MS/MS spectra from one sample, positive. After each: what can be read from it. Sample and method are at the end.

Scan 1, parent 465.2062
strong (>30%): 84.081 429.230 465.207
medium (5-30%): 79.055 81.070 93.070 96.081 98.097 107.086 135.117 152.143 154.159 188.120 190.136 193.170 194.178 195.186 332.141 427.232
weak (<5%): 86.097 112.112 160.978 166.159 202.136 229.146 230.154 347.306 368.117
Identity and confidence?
Mass differences fit HCl to 429.230. Low-mass fragments fit 166.159 C11H20N+, 154.159 C10H20N+, 152.143 C10H18N+, 135.117 C10H15+, 112.112 C7H14N+, 107.086 C8H11+, 98.097 C6H12N+, 96.081 C6H10N+, 93.070 C7H9+, 84.081 C5H10N+, 81.070 C6H9+, 79.055 C6H7+. Possible markers: 84.081 (lysine or pipecolate immonium). It comes off at 508 s.

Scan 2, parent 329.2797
strong (>30%): 81.071 [C6H9+] 84.081 [C5H10N+]
medium (5-30%): 93.070 [C7H9+] 95.086 [C7H11+] 105.070 [C8H9+] 107.086 [C8H11+] 109.101 [C8H13+] 119.086 [C9H11+] 121.101 [C9H13+] 130.086 [C6H12NO2+] 133.101 [C10H13+] 135.117 [C10H15+] 145.101 [C11H13+] 155.086 [C12H11+] 173.096 [C12H13O+] 201.091 215.106 233.117 240.232 [C15H30NO+] 249.233 [C16H29N2+] 261.112 266.248 [C17H32NO+] 269.093 269.155 294.291 297.088 311.164 329.279 [C18H37N2O3+ precursor]
What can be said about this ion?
C18H37N2O3+; most likely C18H36N2O3 as [M+H]+. No structure assigned. Confidence 0.79. It comes off at 510 s.
Ranked candidates for C18H36N2O3 [M+H]+: 41% Lauroyl Lysine, CCCCCCCCCCCC(=O)NCCCCC(N)C(=O)O; 5% Lys-C12:0, CCCCCCCCCCCC(=O)NC(CCCCN)C(=O)O; 54% not listed

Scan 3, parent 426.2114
strong (>30%): 81.070 [C6H9+] 93.070 [C7H9+] 229.123 [C15H17O2+] 243.138 [C16H19O2+] 257.118 271.133 285.149 [C18H21O3+] 289.143 [C17H21O4+] 299.128 [C18H19O4+] 303.159 [C18H23O4+] 313.143 317.138 [C18H21O5+] 331.153 345.132 349.164 [C19H25O6+] 359.149 [C20H23O6+] 363.180 [C20H27O6+] 377.159 391.172 409.186 [C21H29O8+]
medium (5-30%): 84.081 107.086 [C8H11+] 119.086 [C9H11+] 173.096 [C12H13O+] 211.112 [C15H15O+] 253.123 285.112 327.122
Best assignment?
The ion is C21H32NO8+. Confidence 1.00. It comes off at 505 s.

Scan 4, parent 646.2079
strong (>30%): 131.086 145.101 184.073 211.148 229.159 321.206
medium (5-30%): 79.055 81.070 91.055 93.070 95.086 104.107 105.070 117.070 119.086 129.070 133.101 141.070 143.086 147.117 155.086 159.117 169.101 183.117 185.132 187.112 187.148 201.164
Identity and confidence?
Ranked ion formulas (unconfirmed): C38H32NO9+, score 0.18. Low-mass fragments fit 169.101 C13H13+, 159.117 C12H15+, 155.086 C12H11+, 147.117 C11H15+, 145.101 C11H13+, 143.086 C11H11+, 141.070 C11H9+, 133.101 C10H13+, 131.086 C10H11+, 129.070 C10H9+, 119.086 C9H11+, 117.070 C9H9+, 105.070 C8H9+, 104.107 C5H14NO+, 95.086 C7H11+, 93.070 C7H9+, 91.055 C7H7+, 81.070 C6H9+, 79.055 C6H7+. Possible markers: 91.055 (benzyl or tropylium). It comes off at 502 s.

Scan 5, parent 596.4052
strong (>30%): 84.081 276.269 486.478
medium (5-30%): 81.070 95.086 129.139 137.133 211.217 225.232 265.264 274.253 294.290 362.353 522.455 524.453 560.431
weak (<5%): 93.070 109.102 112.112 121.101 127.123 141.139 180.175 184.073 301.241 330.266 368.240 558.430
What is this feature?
Low-mass fragments fit 137.133 C10H17+, 129.139 C7H17N2+, 95.086 C7H11+, 84.081 C5H10N+, 81.070 C6H9+. Possible markers: 84.081 (lysine or pipecolate immonium). It comes off at 506 s.

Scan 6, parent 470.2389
strong (>30%): 81.071 [C6H9+] 95.086 [C7H11+] 149.096 [C10H13O+] 283.133 297.148 301.143 315.159 343.154 [C20H23O5+] 357.170 [C21H25O5+] 361.127 361.166 [C20H25O6+] 375.142 375.181 [C21H27O6+] 398.338 403.178 421.147 421.196 435.203 [C23H31O8+]
medium (5-30%): 107.086 [C8H11+] 119.086 [C9H11+] 241.122 [C16H17O2+] 255.102 [C16H15O3+] 255.138 [C17H19O2+] 301.106 311.128 315.122 329.138 393.148
What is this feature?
Best ion formula, uncertain: C23H36NO9+. Confidence 0.59. It comes off at 501 s.

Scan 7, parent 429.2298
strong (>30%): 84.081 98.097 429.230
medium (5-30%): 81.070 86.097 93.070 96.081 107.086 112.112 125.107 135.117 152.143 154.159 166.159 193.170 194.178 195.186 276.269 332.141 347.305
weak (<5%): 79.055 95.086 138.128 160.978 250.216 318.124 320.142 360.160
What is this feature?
Ranked ion formulas (unconfirmed): C25H34ClN2O2+, score 0.13. Low-mass fragments fit 166.159 C11H20N+, 154.159 C10H20N+, 152.143 C10H18N+, 135.117 C10H15+, 125.107 C7H13N2+, 112.112 C7H14N+, 107.086 C8H11+, 98.097 C6H12N+, 96.081 C6H10N+, 95.086 C7H11+, 93.070 C7H9+, 86.097 C5H12N+, 84.081 C5H10N+, 81.070 C6H9+, 79.055 C6H7+. Possible markers: 86.097 (leucine or isoleucine immonium), 84.081 (lysine or pipecolate immonium). It comes off at 497 s.

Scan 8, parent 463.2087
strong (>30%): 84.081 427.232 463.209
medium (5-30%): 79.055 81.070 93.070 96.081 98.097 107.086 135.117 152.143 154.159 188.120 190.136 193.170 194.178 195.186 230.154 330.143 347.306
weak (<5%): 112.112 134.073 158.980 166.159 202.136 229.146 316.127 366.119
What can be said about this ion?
Low-mass fragments fit 166.159 C11H20N+, 154.159 C10H20N+, 152.143 C10H18N+, 135.117 C10H15+, 112.112 C7H14N+, 107.086 C8H11+, 98.097 C6H12N+, 96.081 C6H10N+, 93.070 C7H9+, 84.081 C5H10N+, 81.070 C6H9+, 79.055 C6H7+. Possible markers: 84.081 (lysine or pipecolate immonium). It comes off at 509 s.

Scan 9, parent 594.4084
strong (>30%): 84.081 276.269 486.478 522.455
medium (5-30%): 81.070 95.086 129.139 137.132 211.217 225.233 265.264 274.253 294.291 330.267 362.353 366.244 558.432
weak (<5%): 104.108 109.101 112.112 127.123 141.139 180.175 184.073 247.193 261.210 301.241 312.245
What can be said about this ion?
Low-mass fragments fit 137.132 C10H17+, 129.139 C7H17N2+, 95.086 C7H11+, 84.081 C5H10N+, 81.070 C6H9+. Possible markers: 84.081 (lysine or pipecolate immonium). It comes off at 509 s.

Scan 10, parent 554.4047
strong (>30%): 81.070 [C6H9+] 276.268 [C19H34N+] 279.279
medium (5-30%): 75.092 79.055 [C6H7+] 84.081 [C5H10N+] 95.086 [C7H11+] 98.097 [C6H12N+] 112.112 [C7H14N+] 121.101 [C9H13+] 126.128 [C8H16N+] 129.139 137.132 [C10H17+] 143.154 197.201 333.326
weak (<5%): 93.070 [C7H9+] 107.086 109.102 [C8H13+] 123.117 135.117 149.132 184.073 194.190 208.206 211.217 350.353 418.413
Identity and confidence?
C31H56NO7+; most likely C31H55NO7 as [M+H]+. No structure assigned. This scan alone may not settle the call. Confidence 0.83. It comes off at 504 s.

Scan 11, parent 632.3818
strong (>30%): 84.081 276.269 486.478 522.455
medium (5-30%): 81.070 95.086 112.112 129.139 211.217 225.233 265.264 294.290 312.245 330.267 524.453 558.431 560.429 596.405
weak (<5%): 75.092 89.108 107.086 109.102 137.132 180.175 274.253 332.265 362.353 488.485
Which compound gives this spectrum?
Low-mass fragments fit 129.139 C7H17N2+, 112.112 C7H14N+, 95.086 C7H11+, 84.081 C5H10N+, 81.070 C6H9+. Possible markers: 84.081 (lysine or pipecolate immonium). It comes off at 501 s.

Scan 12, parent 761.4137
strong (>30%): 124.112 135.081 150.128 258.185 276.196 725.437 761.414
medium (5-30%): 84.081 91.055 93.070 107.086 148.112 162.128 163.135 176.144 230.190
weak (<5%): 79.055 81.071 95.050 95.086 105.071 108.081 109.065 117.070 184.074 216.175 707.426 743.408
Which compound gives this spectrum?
Low-mass fragments fit 162.128 C11H16N+, 150.128 C10H16N+, 148.112 C10H14N+, 135.081 C9H11O+, 124.112 C8H14N+, 107.086 C8H11+, 93.070 C7H9+, 84.081 C5H10N+. Possible markers: 84.081 (lysine or pipecolate immonium). It comes off at 496 s.

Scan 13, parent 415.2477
strong (>30%): 81.070 [C6H9+] 93.070 [C7H9+] 95.050 [C6H7O+] 95.086 [C7H11+] 105.070 [C8H9+] 107.086 [C8H11+] 109.065 [C7H9O+] 119.086 [C9H11+] 121.101 [C9H13+] 123.081 [C8H11O+] 131.086 [C10H11+] 133.101 [C10H13+] 137.060 [C8H9O2+] 143.086 [C11H11+] 145.101 [C11H13+] 147.080 [C10H11O+] 147.117 [C11H15+] 151.075 [C9H11O2+] 157.101 [C12H13+] 159.080 [C11H11O+] 161.096 [C11H13O+] 163.112 [C11H15O+] 171.117 [C13H15+] 175.112 [C12H15O+] 199.112 [C14H15O+] 211.089 227.107 [C15H15O2+] 397.240
What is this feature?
C25H35O5+; most likely C25H34O5 as [M+H]+. No structure assigned. Confidence 0.84. It comes off at 502 s.

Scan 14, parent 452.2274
strong (>30%): 81.071 [C6H9+] 95.086 [C7H11+] 107.086 [C8H11+] 119.086 [C9H11+] 145.101 [C11H13+] 157.101 [C12H13+] 159.117 [C12H15+] 239.144 [C17H19O+] 253.123 253.159 [C18H21O+] 255.139 [C17H19O2+] 269.154 [C18H21O2+] 281.154 283.133 297.149 311.165 [C20H23O3+] 325.143 [C20H21O4+] 329.175 [C20H25O4+] 339.160 [C21H23O4+] 343.154 [C20H23O5+] 357.170 [C21H25O5+] 375.142 375.183 385.165 [C22H25O6+] 389.197 [C22H29O6+] 403.178 417.189 435.204
Identity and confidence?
C23H34NO8+; most likely C23H30O8 as [M+NH4]+. No structure assigned. Likely class: Prenol lipids. Confidence 0.96. It comes off at 497 s.

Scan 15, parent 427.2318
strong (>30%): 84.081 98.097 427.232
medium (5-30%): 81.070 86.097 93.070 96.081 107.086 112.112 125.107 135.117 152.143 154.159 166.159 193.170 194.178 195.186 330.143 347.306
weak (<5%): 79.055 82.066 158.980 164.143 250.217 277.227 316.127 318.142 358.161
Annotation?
Low-mass fragments fit 166.159 C11H20N+, 154.159 C10H20N+, 152.143 C10H18N+, 135.117 C10H15+, 125.107 C7H13N2+, 112.112 C7H14N+, 107.086 C8H11+, 98.097 C6H12N+, 96.081 C6H10N+, 93.070 C7H9+, 86.097 C5H12N+, 84.081 C5H10N+, 81.070 C6H9+, 79.055 C6H7+. Possible markers: 86.097 (leucine or isoleucine immonium), 84.081 (lysine or pipecolate immonium). It comes off at 498 s.

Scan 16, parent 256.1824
strong (>30%): 81.070 [C6H9+] 95.086 [C7H11+] 105.070 [C8H9+] 107.086 [C8H11+] 109.101 [C8H13+] 121.101 [C9H13+] 123.117 [C9H15+] 133.101 [C10H13+] 135.117 [C10H15+] 147.117 191.179 [C14H23+] 203.179 220.206 [C15H26N+]
medium (5-30%): 79.055 [C6H7+] 83.086 [C6H11+] 93.070 [C7H9+] 96.081 [C6H10N+] 97.102 [C7H13+] 98.097 [C6H12N+] 115.031 [C6H8Cl+] 119.086 [C9H11+] 149.060 149.132 [C11H17+] 161.132 175.148 177.164 [C13H21+] 189.164 256.183 [C15H27ClN+ precursor]
Best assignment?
Best ion formula, uncertain: C15H27ClN+. Confidence 0.61. It comes off at 503 s.

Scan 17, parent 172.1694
strong (>30%): 172.169 [C10H22NO+ precursor]
medium (5-30%): 116.107 [C6H14NO+] 130.159 [C8H20N+]
What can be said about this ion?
C10H22NO+; most likely C10H21NO as [M+H]+. No structure assigned. Likely class: Carboxylic acids and derivatives. Confidence 0.99. It comes off at 504 s.
Ranked candidates for C10H21NO [M+H]+: 39% N,N-Dibutylacetamide, CCCCN(CCCC)C(C)=O; 61% not listed

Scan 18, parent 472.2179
strong (>30%): 81.071 [C6H9+] 93.070 [C7H9+] 95.050 [C6H7O+] 107.086 [C8H11+] 109.065 [C7H9O+] 121.101 [C9H13+] 123.081 [C8H11O+] 149.096 [C10H13O+] 173.096 [C12H13O+] 229.123 [C15H17O2+] 243.102 [C15H15O3+] 257.117 [C16H17O3+] 271.095 275.128 [C16H19O4+] 285.112 299.128 303.122 313.107 317.138 331.117 345.133 [C19H21O6+] 363.144 [C19H23O7+] 373.128 377.158 391.136 395.170 405.147 423.162
Identity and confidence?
The ion is C22H34NO10+. Confidence 0.99. It comes off at 496 s.

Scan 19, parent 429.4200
strong (>30%): 81.070 [C6H9+] 208.206 [C14H26N+] 276.268 [C19H34N+] 429.420 [C29H53N2+ precursor]
medium (5-30%): 84.081 [C5H10N+] 93.070 [C7H9+] 95.086 [C7H11+] 107.086 [C8H11+] 109.101 [C8H13+] 121.101 [C9H13+] 123.117 [C9H15+] 135.117 [C10H15+] 137.132 [C10H17+] 138.128 [C9H16N+] 140.143 [C9H18N+] 149.132 [C11H17+] 154.159 [C10H20N+]
weak (<5%): 79.055 [C6H7+] 83.086 97.102 111.117 163.148 205.195 312.254
What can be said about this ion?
Tentatively CC(C)=CCNCCCCN(CC=C(C)C)CC1C(C)=CCC2C(C)(C)CCCC12C or a related isomer (C29H52N2, [M+H]+). Confidence 0.51. It comes off at 503 s.
Ranked candidates for C29H52N2 [M+H]+: 19% CC(C)=CCNCCCCN(CC=C(C)C)CC1C(C)=CCC2C(C)(C)CCCC12C; 10% CC(C)=CCCC(C)=CCCC(C)=CCNCCCCNCC=C(C)CCC=C(C)C (in silico); 71% not listed

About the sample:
Source given for the study: environmental samples
Mass spectrometer: Q Exactive
Preparation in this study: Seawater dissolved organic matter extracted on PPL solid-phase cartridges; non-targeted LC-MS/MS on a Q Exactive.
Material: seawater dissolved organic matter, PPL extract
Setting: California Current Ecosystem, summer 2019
Extract: PPL solid-phase extraction
Study: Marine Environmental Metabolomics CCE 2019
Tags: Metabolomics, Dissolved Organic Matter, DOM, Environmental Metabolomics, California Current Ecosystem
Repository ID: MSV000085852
